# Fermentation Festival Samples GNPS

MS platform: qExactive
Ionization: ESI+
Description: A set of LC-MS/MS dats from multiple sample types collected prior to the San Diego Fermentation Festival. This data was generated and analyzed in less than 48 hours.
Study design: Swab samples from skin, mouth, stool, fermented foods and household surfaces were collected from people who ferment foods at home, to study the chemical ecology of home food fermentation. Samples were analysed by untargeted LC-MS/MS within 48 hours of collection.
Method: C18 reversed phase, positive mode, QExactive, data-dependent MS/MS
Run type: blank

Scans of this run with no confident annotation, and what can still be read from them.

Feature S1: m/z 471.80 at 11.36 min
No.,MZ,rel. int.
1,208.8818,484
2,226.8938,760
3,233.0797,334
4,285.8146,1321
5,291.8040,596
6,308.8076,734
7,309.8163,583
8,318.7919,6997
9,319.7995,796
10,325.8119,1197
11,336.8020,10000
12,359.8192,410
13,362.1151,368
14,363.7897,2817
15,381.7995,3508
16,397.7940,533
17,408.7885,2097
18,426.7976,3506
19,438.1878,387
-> Likely inorganic or metal-containing ion.

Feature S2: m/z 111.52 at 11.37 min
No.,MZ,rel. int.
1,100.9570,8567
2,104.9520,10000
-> Likely inorganic or metal-containing ion. This scan alone may not settle the call.

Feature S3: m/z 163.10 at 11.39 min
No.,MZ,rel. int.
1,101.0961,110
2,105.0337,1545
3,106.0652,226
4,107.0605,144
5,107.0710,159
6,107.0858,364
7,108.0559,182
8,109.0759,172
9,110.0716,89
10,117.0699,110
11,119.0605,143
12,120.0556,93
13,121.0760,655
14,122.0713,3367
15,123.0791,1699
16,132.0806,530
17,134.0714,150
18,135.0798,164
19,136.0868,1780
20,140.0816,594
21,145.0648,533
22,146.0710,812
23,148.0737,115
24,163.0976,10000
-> Small ions: 132.0806 C9H10N+, 107.0858 C8H11+, 106.0652 C7H8N+.
